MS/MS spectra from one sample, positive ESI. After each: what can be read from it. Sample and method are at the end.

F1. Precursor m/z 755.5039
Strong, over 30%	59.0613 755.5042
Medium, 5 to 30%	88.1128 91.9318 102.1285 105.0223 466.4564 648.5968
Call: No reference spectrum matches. Formula: undetermined. Low-mass fragments fit 102.1285 C6H16N+, 88.1128 C5H14N+, 59.0613 C2H7N2+. Retention 9.0 min.

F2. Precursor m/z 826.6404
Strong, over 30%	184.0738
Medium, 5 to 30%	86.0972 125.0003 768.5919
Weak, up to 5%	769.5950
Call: Best ion formula, uncertain: C47H89NO8P+. Retention 12.7 min.
Fragment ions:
  768.5919 = C44H83NO7P+ (C3H6O lost)
  184.0738 = C5H15NO4P+
  125.0003 = C2H6O4P+
  86.0972 = C5H12N+

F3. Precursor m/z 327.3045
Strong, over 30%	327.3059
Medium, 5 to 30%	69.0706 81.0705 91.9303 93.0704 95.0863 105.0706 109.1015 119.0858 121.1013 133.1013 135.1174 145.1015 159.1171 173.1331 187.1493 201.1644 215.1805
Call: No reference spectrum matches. Ranked ion formulas (unconfirmed): C24H39+ (91% of fragment height). If C24H39+: peaks explained: 215.1805 C16H23+, 201.1644 C15H21+, 187.1493 C14H19+, 173.1331 C13H17+, 159.1171 C12H15+, 145.1015 C11H13+, 135.1174 C10H15+, 133.1013 C10H13+, 121.1013 C9H13+, 119.0858 C9H11+, 109.1015 C8H13+, 105.0706 C8H9+, 95.0863 C7H11+, 93.0704 C7H9+, 81.0705 C6H9+, 69.0706 C5H9+. Retention 17.0 min.

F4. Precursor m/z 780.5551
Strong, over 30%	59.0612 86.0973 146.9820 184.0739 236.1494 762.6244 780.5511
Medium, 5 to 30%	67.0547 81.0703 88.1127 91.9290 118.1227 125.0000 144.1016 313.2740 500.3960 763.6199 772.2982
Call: Best ion formula, uncertain: C44H79NO8P+. Retention 8.5 min.

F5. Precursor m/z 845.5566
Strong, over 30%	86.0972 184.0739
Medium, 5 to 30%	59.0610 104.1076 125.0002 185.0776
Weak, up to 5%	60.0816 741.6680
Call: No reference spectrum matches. Formula: undetermined. Low-mass fragments fit 104.1076 C5H14NO+, 86.0972 C5H12N+, 59.0610 C2H7N2+. Retention 11.6 min.

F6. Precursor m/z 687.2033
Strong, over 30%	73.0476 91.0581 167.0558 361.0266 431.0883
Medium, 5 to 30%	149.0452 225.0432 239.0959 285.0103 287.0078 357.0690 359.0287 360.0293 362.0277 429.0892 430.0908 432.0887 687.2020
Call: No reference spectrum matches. Formula: undetermined. Retention 13.4 min.

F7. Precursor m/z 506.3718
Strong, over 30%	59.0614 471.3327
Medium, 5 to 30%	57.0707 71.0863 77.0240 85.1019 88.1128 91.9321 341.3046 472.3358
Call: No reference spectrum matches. Formula: undetermined. Low-mass fragments fit 88.1128 C5H14N+, 85.1019 C6H13+, 77.0240 C2H5O3+, 71.0863 C5H11+, 59.0614 C2H7N2+, 57.0707 C4H9+. Retention 7.1 min.

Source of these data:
Species: Homo sapiens
Mass spectrometer: Q-Exactive
Preparation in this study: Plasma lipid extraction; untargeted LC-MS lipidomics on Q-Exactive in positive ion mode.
Clinical group: normal control
Method: positive mode LC-MS, Q-Exactive
Material: plasma
Study: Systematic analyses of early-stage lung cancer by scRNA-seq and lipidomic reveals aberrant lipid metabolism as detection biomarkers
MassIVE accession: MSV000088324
